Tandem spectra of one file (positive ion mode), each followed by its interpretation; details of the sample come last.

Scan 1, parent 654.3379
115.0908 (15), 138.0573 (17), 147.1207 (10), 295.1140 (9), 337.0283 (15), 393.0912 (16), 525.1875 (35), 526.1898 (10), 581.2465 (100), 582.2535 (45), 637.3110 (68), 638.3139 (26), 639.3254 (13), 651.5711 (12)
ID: Losses from the precursor: NH3 to 637.3110. Formula: undetermined. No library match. RT = 666 s

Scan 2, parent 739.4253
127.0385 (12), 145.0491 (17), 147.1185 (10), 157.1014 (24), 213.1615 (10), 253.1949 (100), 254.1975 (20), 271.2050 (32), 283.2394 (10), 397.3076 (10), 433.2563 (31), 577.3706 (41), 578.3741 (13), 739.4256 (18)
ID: Losses from the precursor: C6H10O5 to 577.3706. Tentatively CC(CCC1(O)OC2CC3C4CC=C5CC(OC6OC(CO)C(O)C(O)C6O)CCC5(C)C4CCC3(C)C2C1C)COC1OC(CO)C(O)C(O)C1O or a related isomer (C39H64O14, [M+H-H2O]+). Likely class: Steroids and steroid derivatives. RT = 353 s.
Candidates, with the chance of each: CC(CCC1(O)OC2CC3C4CC=C5CC(OC6OC(CO)C(O)C(O)C6O)CCC5(C)C4CCC3(C)C2C1C)COC1OC(CO)C(O)C(O)C1O as [M+H-H2O]+, p=0.13; Funkioside C, CC1CCC2(OC1)OC1CC3C4CC=C5CC(OC6OC(CO)C(OC7OC(CO)C(O)C(O)C7O)C(O)C6O)CCC5(C)C4CCC3(C)C1C2C as [M+H]+, p=0.13; Melongoside F, CC1CCC2(OC1)OC1CC3C4CC=C5CC(OC6OC(CO)C(O)C(O)C6OC6OC(CO)C(O)C(O)C6O)CCC5(C)C4CCC3(C)C1C2C as [M+H]+, p=0.07; CC1CCC2(OC1)OC1CC3C4CC=C5CC(OC6OC(CO)C(O)C(OC7OC(CO)C(O)C(O)C7O)C6O)CCC5(C)C4CCC3(C)C1C2C as [M+H]+, p=0.04; something else, p=0.63

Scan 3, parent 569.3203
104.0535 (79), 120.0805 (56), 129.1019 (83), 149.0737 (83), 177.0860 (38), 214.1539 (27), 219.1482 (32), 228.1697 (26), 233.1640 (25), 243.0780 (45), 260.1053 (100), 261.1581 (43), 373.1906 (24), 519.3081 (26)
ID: Low-mass fragments fit 120.0805 C8H10N+. Often a marker: 120.0805 (phenylalanine immonium); isomers are possible. Formula: undetermined. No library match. RT = 317 s

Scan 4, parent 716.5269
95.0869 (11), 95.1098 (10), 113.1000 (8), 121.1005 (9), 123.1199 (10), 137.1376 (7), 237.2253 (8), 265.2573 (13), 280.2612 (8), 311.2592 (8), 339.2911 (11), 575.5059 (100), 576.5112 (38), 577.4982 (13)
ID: Losses from the precursor: C2H8NO4P to 575.5059. Low-mass fragments fit 121.1005 C9H13+. Formula: undetermined. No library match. RT = 706 s

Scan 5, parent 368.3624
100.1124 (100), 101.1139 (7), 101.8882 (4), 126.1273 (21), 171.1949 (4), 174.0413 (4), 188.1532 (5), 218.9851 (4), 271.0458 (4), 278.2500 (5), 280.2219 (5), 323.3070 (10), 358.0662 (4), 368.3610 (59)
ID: Low-mass fragments fit 126.1273 C8H16N+, 100.1124 C6H14N+. Tentative formulas, best first: C22H46N3O+ 0.09. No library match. RT = 322 s

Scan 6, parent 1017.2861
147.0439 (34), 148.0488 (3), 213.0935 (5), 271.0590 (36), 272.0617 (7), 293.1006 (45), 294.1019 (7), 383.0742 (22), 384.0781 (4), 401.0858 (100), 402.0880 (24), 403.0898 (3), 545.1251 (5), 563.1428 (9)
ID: Tentative composition C47H53O25+. RT = 311 s

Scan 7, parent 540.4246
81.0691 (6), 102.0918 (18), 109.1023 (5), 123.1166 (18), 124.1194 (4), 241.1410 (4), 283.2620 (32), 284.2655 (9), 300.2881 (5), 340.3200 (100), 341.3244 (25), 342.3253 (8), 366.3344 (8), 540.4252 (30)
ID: Peaks explained: 366.3344 C23H44NO2+, 340.3200 C21H42NO2+, 283.2620 C18H35O2+, 123.1166 C9H15+, 102.0918 C5H12NO+, 81.0691 C6H9+. Likely formula C31H57NO6 ([M+H]+, ion C31H58NO6+). Likely class: Fatty Acyls. RT = 579 s.
Candidates for C31H57NO6 [M+H]+, with the chance of each: CCCCCCCCCCCCCCCC(=O)OCCN1C(C)(C)CC(OC(=O)CCC(=O)O)CC1(C)C (in silico), p=0.23; something else, p=0.77

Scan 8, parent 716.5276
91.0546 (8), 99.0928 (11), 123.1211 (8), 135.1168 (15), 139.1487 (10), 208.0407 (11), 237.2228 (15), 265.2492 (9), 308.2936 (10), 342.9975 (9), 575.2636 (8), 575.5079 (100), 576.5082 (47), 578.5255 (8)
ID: Losses from the precursor: C2H8NO4P to 575.5079. Low-mass fragments fit 139.1487 C10H19+, 135.1168 C10H15+, 91.0546 C7H7+. Formula: undetermined. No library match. RT = 702 s

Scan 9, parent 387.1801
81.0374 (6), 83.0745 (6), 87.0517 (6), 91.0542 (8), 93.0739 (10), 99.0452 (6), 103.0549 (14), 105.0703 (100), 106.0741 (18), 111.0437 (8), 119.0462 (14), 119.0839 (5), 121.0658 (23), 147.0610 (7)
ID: Likely formula C22H26O6 ([M+H]+, ion C22H27O6+). RT = 441 s.
Candidates for C22H26O6 [M+H]+, with the chance of each: Cc1ccc(C2OC3COC(c4ccc(C)cc4)OC3C(C(O)CO)O2)cc1, p=0.39; Cc1cccc(C2OC3COC(c4cccc(C)c4)OC3C(C(O)CO)O2)c1, p=0.13; Cc1ccc(C2OC3COC(c4ccccc4C)OC3C(C(O)CO)O2)cc1, p=0.06; Cc1ccccc1C1OC2COC(c3ccccc3C)OC2C(C(O)CO)O1, p=0.04; something else, p=0.38

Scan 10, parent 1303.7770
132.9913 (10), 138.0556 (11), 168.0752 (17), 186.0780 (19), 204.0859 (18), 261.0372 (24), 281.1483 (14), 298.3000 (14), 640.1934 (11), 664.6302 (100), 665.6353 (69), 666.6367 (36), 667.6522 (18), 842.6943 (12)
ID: Low-mass fragments fit 138.0556 C7H8NO2+. Formula: undetermined. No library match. RT = 658 s

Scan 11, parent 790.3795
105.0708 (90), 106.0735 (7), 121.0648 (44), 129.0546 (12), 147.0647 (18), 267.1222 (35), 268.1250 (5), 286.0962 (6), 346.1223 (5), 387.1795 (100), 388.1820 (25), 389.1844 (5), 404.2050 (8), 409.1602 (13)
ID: Tentative composition C44H56NO12+. Another ion of the same compound would help confirm this. RT = 444 s

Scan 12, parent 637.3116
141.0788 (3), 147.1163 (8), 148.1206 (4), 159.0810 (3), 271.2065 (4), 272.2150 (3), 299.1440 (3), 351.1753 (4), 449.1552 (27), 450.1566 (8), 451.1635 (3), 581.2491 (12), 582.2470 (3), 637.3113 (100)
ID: Losses from the precursor: C4H8 to 581.2491. Low-mass fragments fit 147.1163 C11H15+. Formula: undetermined. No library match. RT = 705 s

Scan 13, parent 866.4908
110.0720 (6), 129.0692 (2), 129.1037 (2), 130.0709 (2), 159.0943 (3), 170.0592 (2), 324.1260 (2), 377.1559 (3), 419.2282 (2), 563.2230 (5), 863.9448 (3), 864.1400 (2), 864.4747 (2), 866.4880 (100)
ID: Low-mass fragments fit 129.0692 C10H9+. Formula: undetermined. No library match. RT = 325 s

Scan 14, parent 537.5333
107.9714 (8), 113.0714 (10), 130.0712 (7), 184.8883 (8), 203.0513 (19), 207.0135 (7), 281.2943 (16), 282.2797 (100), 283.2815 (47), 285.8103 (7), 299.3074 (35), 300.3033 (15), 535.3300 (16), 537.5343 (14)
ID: Likely formula C34H68N2O2 ([M+H]+, ion C34H69N2O2+). This scan alone may not settle the call. RT = 754 s.
Candidates for C34H68N2O2 [M+H]+, with the chance of each: N-[2-(hexadecanoylamino)ethyl]hexadecanamide, CCCCCCCCCCCCCCCC(=O)NCCNC(=O)CCCCCCCCCCCCCCC, p=0.28; 2-hexyl-N-[2-(2-hexyldecanoylamino)ethyl]decanamide, CCCCCCCCC(CCCCCC)C(=O)NCCNC(=O)C(CCCCCC)CCCCCCCC, p=0.04; something else, p=0.68

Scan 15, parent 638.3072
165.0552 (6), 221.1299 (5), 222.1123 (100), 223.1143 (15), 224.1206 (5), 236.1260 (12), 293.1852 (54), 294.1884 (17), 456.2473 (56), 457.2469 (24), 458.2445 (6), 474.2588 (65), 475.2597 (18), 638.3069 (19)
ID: Tentatively O=C(CCc1ccc(O)c(O)c1)NCCCCN(CCCNC(=O)CCc1ccc(O)c(O)c1)C(=O)CCc1ccc(O)c(O)c1 (C34H43N3O9, [M+H]+). Likely class: Phenols. RT = 322 s.
Candidates for C34H43N3O9 [M+H]+, with the chance of each: O=C(CCc1ccc(O)c(O)c1)NCCCCN(CCCNC(=O)CCc1ccc(O)c(O)c1)C(=O)CCc1ccc(O)c(O)c1, p=0.58; something else, p=0.42

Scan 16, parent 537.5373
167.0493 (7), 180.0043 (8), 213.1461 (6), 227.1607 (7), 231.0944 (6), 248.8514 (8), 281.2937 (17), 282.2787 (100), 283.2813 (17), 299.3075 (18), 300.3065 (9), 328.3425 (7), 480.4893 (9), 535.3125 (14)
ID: Tentative composition C34H69N2O2+. This scan alone may not settle the call. RT = 755 s.
Candidates for C34H68N2O2 [M+H]+, with the chance of each: N-[2-(hexadecanoylamino)ethyl]hexadecanamide, CCCCCCCCCCCCCCCC(=O)NCCNC(=O)CCCCCCCCCCCCCCC, p=0.23; 2-hexyl-N-[2-(2-hexyldecanoylamino)ethyl]decanamide, CCCCCCCCC(CCCCCC)C(=O)NCCNC(=O)C(CCCCCC)CCCCCCCC, p=0.04; something else, p=0.73

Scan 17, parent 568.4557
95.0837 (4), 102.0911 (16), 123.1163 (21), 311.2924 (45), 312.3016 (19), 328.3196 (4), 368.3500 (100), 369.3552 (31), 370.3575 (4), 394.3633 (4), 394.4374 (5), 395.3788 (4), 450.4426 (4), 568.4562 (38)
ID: Likely formula C33H61NO6 ([M+H]+, ion C33H62NO6+). RT = 619 s.
Candidates for C33H61NO6 [M+H]+, with the chance of each: CCCCCCCCCCCCCCCCCC(=O)OCCN1C(C)(C)CC(OC(=O)CCC(=O)O)CC1(C)C (in silico), p=0.21; something else, p=0.79

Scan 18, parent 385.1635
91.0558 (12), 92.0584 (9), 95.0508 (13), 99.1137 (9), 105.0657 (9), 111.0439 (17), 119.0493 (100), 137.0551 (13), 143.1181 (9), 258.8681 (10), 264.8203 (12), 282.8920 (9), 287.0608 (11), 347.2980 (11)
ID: Likely formula C22H24O6 ([M+H]+, ion C22H25O6+). This scan alone may not settle the call. RT = 495 s

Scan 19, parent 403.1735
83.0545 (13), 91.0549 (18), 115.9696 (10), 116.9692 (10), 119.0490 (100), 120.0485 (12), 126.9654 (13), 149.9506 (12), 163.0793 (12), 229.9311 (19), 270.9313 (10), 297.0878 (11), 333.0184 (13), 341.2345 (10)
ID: Fragments: 119.0490 C8H7O+, 91.0549 C7H7+. Tentative composition C22H27O7+. Much of the strong signal is not assigned to this ion. RT = 432 s

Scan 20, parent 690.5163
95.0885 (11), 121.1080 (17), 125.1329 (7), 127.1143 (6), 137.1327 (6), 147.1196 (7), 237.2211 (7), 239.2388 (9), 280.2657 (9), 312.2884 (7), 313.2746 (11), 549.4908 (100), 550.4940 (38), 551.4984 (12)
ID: Low-mass fragments fit 137.1327 C10H17+, 125.1329 C9H17+. Formula: undetermined. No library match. RT = 707 s

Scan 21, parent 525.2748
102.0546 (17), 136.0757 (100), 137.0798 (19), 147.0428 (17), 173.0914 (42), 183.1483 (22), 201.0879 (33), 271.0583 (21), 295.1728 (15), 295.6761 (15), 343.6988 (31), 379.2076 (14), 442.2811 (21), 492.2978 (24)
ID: Low-mass fragments fit 173.0914 C7H13N2O3+, 136.0757 C8H10NO+, 102.0546 C4H8NO2+. Often a marker: 136.0757 (tyrosine immonium); isomers are possible. Formula: undetermined. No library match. RT = 311 s

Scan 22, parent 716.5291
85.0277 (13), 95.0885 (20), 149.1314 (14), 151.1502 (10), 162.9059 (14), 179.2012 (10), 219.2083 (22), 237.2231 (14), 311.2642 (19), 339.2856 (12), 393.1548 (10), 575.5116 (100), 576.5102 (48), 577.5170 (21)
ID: Losses from the precursor: C2H8NO4P to 575.5116. Low-mass fragments fit 149.1314 C11H17+, 85.0277 C4H5O2+. Formula: undetermined. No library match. RT = 704 s

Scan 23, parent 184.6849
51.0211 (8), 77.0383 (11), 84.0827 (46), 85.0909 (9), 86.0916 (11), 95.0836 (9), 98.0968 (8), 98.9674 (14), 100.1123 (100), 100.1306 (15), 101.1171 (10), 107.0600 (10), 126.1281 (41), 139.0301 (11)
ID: Formula: undetermined. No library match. RT = 323 s

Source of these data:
Organism or sample type: Solanum tuberosum
Instrument: maXis Impact
Treatment: raw (unprocessed)
Method: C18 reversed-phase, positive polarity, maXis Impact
Material: potato tuber
Flesh color: Red
Strain: All Red
Dataset: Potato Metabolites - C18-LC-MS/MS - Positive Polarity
